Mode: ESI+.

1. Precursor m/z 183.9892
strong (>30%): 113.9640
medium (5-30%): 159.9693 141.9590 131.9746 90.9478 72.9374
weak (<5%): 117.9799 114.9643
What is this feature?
Likely inorganic or metal-containing ion. Estimated probability 0.80. RT = 513 s

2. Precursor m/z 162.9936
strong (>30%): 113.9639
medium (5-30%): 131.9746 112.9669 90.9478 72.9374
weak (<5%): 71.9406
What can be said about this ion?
Likely inorganic or metal-containing ion. Estimated probability 0.80. RT = 499 s

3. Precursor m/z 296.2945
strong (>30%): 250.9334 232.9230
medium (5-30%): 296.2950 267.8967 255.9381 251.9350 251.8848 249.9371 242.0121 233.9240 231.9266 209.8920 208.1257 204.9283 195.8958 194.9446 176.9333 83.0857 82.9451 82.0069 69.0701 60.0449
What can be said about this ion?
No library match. Formula: undetermined. Low-mass fragments fit 83.0857 C6H11+, 69.0701 C5H9+, 60.0449 C2H6NO+. RT = 499 s
